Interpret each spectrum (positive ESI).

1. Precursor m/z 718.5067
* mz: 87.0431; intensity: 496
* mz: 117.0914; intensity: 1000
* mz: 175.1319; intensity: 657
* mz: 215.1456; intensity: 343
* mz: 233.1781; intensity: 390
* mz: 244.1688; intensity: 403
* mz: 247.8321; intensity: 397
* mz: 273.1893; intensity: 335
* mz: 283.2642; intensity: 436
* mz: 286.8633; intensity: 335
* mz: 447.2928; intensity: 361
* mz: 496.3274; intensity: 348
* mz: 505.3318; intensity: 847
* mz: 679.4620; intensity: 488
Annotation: By mass alone: 117.0914 C6H13O2+, 87.0431 C4H7O2+. No formula scored well. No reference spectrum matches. tR 650 s.

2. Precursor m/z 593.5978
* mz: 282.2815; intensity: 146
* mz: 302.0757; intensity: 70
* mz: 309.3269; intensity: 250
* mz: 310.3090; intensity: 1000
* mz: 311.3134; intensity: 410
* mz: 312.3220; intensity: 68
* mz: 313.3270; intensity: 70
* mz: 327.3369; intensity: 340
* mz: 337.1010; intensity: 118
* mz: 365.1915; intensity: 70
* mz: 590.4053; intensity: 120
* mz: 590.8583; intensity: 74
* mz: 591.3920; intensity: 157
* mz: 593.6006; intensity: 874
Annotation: [M+H]+ of C38H76N2O2; a weak lead is CCCCCCCCCCCCCCCCCC(=O)NCCNC(=O)CCCCCCCCCCCCCCCCC or something close to it. Likely class: Fatty Acyls. tR 650 s.
Possible structures for C38H76N2O2 [M+H]+ (probability): CCCCCCCCCCCCCCCCCC(=O)NCCNC(=O)CCCCCCCCCCCCCCCCC, p=0.68; CC(C)CCCCCCCCCCCCCCC(=O)NCCNC(=O)CCCCCCCCCCCCCCC(C)C, p=0.06; other, p=0.26
Peaks: m/z 593.6006 C38H77N2O2+ precursor; m/z 327.3369 C20H43N2O+; m/z 310.3090 C20H40NO+; m/z 309.3269 C20H41N2+

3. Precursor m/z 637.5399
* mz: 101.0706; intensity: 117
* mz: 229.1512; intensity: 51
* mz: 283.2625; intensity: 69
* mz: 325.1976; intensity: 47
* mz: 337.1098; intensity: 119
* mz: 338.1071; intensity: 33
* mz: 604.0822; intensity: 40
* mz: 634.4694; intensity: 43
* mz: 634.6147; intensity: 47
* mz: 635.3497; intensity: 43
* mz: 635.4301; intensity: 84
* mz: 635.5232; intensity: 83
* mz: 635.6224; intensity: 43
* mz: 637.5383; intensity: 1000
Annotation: Likely inorganic or metal-containing ion. This scan alone may not settle the call. tR 651 s.

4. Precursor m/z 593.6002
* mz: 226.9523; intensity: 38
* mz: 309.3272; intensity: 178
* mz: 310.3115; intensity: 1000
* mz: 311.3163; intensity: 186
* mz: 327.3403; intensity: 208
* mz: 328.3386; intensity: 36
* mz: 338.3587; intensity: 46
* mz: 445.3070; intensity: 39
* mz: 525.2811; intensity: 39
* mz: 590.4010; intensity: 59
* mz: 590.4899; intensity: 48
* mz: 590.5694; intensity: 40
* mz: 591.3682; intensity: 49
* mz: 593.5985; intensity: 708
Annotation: [M+H]+ of C38H76N2O2; a weak lead is CCCCCCCCCCCCCCCCCC(=O)NCCNC(=O)CCCCCCCCCCCCCCCCC or something close to it. This scan alone may not settle the call. tR 651 s.
Possible structures for C38H76N2O2 [M+H]+ (probability): CCCCCCCCCCCCCCCCCC(=O)NCCNC(=O)CCCCCCCCCCCCCCCCC, p=0.62; CC(C)CCCCCCCCCCCCCCC(=O)NCCNC(=O)CCCCCCCCCCCCCCC(C)C, p=0.05; other, p=0.33
Peaks: m/z 593.5985 C38H77N2O2+ precursor; m/z 310.3115 C20H40NO+; m/z 309.3272 C20H41N2+

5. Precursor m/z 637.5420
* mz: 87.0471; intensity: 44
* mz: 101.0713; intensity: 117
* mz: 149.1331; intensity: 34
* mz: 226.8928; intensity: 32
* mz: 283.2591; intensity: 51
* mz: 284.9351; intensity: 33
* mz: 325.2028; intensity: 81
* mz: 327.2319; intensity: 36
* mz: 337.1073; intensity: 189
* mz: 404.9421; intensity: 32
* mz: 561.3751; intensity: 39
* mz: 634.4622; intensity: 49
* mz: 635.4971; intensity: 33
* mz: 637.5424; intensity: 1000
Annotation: Likely inorganic or metal-containing ion. This scan alone may not settle the call. tR 652 s.

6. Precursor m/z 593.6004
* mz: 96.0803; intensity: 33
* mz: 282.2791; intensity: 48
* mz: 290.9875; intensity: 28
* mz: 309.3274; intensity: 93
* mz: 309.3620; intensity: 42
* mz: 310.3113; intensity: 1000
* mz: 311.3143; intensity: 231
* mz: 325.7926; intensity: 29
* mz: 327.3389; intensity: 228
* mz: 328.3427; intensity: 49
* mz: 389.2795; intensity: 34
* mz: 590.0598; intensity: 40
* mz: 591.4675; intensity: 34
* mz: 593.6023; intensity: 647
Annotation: Formula candidates: C38H77N2O2+, score 0.25. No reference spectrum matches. tR 652 s.

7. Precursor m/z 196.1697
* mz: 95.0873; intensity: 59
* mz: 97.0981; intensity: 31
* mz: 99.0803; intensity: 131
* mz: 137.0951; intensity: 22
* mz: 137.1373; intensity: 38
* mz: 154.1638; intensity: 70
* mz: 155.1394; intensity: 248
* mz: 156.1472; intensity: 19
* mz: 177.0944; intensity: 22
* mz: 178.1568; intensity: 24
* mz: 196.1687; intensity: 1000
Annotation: Tentative composition C12H22NO+. This scan alone may not settle the call. tR 661 s.

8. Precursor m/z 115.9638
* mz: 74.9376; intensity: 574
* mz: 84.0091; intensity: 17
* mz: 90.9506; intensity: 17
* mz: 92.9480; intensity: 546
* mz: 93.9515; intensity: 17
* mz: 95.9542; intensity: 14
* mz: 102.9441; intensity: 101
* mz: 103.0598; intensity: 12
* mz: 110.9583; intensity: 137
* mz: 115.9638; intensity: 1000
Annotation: Likely inorganic or metal-containing ion. tR 664 s.

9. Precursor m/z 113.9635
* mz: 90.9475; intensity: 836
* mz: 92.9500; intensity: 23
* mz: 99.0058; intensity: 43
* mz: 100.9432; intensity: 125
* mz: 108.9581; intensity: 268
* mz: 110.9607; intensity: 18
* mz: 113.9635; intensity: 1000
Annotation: Likely inorganic or metal-containing ion. tR 666 s.

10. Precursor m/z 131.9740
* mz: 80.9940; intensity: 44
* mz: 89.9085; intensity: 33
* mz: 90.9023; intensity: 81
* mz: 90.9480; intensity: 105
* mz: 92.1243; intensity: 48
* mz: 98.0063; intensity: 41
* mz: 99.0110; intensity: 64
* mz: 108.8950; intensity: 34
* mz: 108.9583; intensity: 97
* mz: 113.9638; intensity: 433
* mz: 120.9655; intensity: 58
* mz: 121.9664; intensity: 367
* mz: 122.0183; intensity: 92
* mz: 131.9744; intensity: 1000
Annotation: Likely inorganic or metal-containing ion. tR 667 s.

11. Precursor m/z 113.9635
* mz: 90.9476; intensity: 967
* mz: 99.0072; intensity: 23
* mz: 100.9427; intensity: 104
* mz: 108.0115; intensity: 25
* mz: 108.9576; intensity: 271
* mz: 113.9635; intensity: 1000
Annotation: Likely inorganic or metal-containing ion. tR 667 s.

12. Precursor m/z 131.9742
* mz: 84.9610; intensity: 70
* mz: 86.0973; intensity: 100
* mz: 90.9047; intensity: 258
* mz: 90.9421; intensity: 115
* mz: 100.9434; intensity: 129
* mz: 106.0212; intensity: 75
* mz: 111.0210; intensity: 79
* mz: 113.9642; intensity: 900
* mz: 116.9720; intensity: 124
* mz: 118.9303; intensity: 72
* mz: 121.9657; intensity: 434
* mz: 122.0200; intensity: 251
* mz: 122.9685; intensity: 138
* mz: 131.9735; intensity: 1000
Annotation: Likely inorganic or metal-containing ion. tR 668 s.

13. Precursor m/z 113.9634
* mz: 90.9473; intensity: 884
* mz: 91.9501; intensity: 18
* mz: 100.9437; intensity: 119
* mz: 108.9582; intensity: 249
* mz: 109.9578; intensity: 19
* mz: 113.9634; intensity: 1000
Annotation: Likely inorganic or metal-containing ion. tR 668 s.

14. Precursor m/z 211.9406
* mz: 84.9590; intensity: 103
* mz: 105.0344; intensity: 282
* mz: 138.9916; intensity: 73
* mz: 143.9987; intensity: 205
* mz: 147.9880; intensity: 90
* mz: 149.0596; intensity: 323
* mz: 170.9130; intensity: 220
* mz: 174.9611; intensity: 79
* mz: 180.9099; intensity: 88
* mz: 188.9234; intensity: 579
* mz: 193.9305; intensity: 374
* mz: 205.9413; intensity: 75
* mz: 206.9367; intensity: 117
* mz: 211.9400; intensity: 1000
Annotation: Likely inorganic or metal-containing ion. tR 669 s.

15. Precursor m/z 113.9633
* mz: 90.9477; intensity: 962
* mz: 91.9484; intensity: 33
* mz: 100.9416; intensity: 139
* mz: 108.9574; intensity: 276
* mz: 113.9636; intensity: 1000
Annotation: Likely inorganic or metal-containing ion. tR 669 s.

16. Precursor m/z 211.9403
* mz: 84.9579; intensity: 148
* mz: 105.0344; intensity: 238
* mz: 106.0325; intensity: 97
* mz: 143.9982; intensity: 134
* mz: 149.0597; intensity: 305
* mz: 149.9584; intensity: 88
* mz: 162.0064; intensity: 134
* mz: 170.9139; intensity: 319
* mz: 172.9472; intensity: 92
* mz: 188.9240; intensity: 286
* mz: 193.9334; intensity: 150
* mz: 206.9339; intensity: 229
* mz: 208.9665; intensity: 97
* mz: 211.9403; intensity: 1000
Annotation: Likely inorganic or metal-containing ion. tR 669 s.

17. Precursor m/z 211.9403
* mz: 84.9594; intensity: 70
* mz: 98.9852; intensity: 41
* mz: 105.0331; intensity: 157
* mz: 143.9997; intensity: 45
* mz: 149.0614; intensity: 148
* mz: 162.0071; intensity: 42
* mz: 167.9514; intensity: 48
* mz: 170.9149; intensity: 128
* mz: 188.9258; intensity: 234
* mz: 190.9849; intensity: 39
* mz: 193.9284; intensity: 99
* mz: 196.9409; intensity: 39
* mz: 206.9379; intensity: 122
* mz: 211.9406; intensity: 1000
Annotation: Likely inorganic or metal-containing ion. tR 670 s.

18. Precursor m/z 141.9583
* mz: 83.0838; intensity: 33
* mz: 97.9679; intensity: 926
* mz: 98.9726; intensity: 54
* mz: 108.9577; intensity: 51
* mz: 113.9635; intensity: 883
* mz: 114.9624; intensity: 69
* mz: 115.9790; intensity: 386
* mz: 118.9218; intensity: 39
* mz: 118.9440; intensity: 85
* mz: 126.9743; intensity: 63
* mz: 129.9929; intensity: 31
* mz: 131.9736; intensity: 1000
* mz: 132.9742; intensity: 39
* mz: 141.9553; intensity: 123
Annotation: Likely inorganic or metal-containing ion. tR 672 s.

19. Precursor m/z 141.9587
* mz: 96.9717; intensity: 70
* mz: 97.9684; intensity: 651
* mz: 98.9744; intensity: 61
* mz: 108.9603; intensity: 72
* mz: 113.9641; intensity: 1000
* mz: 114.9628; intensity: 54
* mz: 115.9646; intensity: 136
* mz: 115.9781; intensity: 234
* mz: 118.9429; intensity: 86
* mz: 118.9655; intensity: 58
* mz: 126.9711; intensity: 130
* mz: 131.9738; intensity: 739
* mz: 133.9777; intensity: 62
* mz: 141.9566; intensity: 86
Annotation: Likely inorganic or metal-containing ion. tR 673 s.

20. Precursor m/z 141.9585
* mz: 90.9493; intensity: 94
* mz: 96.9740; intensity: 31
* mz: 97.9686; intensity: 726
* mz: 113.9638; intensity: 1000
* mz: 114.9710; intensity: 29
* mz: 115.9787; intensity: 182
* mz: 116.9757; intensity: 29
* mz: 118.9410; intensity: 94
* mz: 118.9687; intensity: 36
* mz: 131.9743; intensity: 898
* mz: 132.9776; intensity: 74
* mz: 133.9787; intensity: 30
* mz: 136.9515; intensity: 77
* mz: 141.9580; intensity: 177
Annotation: Likely inorganic or metal-containing ion. tR 674 s.

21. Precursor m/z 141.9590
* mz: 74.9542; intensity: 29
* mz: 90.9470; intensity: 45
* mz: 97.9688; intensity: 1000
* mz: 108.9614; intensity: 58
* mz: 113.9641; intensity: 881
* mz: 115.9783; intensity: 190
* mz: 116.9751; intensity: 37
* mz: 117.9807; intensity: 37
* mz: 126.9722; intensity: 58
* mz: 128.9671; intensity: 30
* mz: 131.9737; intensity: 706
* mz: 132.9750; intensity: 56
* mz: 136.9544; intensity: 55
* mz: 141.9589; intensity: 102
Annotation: Likely inorganic or metal-containing ion. tR 675 s.

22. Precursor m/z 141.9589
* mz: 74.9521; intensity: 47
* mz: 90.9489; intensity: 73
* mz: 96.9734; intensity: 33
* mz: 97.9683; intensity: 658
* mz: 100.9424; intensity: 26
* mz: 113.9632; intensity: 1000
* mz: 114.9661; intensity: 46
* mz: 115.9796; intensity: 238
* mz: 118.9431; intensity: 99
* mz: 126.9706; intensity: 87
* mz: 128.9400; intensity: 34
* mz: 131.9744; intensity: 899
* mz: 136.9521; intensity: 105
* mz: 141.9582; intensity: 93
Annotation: Likely inorganic or metal-containing ion. tR 677 s.

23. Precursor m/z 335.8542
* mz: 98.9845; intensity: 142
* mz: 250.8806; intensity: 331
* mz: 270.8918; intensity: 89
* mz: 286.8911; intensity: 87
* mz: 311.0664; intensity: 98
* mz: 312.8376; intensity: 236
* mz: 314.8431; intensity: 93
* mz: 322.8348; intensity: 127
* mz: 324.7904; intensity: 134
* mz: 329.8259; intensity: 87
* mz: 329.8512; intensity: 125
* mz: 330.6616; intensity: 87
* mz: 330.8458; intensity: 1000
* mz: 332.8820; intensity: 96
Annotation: Likely inorganic or metal-containing ion. tR 677 s.

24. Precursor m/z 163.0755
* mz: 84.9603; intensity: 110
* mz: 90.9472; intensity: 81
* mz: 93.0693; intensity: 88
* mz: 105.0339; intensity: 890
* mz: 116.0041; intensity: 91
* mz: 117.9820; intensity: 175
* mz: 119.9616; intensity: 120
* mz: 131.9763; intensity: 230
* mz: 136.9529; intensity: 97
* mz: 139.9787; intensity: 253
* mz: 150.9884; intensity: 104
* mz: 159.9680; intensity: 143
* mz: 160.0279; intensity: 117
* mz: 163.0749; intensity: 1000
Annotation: Ion C10H11O2+, likely [M+H]+ of C10H10O2; structure open. tR 678 s.

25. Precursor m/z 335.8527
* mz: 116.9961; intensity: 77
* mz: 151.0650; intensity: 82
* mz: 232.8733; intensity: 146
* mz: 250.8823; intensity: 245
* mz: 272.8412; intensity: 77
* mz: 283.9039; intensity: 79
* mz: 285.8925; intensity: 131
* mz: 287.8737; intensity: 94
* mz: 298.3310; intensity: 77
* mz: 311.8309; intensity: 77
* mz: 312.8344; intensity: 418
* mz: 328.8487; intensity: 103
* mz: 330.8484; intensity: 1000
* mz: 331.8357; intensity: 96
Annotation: Likely inorganic or metal-containing ion. tR 679 s.

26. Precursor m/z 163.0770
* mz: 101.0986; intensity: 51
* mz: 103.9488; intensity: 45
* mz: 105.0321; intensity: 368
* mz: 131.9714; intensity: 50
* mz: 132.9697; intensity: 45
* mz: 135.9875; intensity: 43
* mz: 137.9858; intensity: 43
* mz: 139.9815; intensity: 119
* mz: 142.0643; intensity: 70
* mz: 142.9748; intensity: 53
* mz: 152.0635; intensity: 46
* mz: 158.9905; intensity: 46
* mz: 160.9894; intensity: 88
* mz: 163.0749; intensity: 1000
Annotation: No formula scored well. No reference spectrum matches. tR 680 s.

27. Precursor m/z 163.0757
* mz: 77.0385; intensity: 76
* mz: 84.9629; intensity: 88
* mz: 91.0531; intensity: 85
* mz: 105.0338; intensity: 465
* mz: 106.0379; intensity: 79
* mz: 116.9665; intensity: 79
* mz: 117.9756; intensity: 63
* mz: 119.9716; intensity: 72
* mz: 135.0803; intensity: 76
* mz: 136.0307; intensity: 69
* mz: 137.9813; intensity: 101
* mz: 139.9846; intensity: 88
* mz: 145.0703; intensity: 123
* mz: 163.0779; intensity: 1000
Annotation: Losses from the precursor: CO to 135.0803. By mass alone: 77.0385 C6H5+. Formula candidates: C10H11O2+, score 0.19. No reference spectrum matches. tR 681 s.

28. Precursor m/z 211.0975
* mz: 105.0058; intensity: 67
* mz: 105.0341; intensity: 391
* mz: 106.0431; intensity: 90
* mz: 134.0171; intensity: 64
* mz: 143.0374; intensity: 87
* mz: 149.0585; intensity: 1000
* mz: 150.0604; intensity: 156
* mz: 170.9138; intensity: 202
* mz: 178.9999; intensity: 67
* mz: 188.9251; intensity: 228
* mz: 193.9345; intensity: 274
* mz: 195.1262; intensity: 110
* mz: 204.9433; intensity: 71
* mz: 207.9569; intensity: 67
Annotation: Tentative composition C11H15O4+. This scan alone may not settle the call. tR 683 s.

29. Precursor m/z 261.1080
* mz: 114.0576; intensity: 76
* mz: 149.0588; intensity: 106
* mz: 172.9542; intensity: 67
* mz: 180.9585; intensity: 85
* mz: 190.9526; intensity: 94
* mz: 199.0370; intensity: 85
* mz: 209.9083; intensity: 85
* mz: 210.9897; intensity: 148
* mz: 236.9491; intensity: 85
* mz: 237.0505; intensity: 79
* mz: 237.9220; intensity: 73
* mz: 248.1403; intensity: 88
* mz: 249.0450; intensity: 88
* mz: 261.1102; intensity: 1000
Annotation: Tentative composition C13H18NaO4+. Another ion of the same compound would help confirm this. tR 683 s.

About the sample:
Source: Homo sapiens
Instrument: maXis
Material: feces
Title: Danone fermentation study
Tags: fecal, fermentation, fermented foods
